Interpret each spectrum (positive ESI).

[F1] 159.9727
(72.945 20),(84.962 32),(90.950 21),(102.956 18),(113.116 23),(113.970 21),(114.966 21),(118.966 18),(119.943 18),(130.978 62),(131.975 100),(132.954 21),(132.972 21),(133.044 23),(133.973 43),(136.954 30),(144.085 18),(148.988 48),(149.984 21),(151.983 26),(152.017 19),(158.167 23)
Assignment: Precursor loses CO to 131.975. No confident formula. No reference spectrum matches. tR 1052 s.

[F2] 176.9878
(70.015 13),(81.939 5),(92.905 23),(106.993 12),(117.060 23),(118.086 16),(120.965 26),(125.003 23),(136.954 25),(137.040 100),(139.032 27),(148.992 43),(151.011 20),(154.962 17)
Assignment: Precursor loses CO to 148.992. No confident formula. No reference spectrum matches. tR 1126 s.

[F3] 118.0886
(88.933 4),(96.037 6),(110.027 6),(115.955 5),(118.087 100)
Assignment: Ion formula probably C5H12NO2+. A better scan would help confirm this. tR 1091 s.

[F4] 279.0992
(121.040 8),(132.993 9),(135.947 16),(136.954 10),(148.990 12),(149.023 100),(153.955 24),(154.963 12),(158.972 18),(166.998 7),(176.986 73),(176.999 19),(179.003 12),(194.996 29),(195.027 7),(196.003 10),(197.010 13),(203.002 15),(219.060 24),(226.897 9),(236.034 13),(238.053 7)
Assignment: Reads as metal adduct ion. tR 1134 s.

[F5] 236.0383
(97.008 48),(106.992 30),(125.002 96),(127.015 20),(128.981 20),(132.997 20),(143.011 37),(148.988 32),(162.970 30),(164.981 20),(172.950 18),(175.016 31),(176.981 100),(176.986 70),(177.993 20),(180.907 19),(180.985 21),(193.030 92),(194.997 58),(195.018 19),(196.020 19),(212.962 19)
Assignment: Precursor loses HNCO to 193.030, C5H7NO3 to 106.992. No confident formula. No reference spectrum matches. tR 1161 s.

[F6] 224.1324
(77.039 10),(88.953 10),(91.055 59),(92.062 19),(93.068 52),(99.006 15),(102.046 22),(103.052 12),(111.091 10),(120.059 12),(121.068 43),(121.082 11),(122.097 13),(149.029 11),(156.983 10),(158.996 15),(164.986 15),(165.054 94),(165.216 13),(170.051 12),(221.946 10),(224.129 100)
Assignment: The ion is C12H18NO3+. A better scan would help confirm this. tR 1148 s.
Fragment ions: m/z 77.039 C6H5+; m/z 91.055 C7H7+; m/z 93.068 C7H9+; m/z 122.097 C8H12N+; m/z 165.054 C9H9O3+ (loss of C3H9N); m/z 224.129 C12H18NO3+ (precursor)

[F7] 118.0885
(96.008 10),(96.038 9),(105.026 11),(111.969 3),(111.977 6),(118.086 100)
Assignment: Ion formula probably C5H12NO2+. A better scan would help confirm this. tR 1127 s.

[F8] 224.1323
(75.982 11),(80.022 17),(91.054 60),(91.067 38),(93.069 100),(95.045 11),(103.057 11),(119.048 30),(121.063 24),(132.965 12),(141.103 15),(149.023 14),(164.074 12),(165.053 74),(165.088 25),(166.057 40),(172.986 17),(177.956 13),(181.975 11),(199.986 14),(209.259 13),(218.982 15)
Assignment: The ion is C12H18NO3+. A better scan would help confirm this. tR 1077 s.

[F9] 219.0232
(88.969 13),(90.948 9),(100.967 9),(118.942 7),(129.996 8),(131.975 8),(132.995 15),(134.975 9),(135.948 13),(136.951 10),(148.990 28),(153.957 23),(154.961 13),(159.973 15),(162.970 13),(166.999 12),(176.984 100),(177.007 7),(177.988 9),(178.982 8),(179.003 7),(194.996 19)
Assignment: Reads as inorganic or metal-containing ion. tR 1033 s.
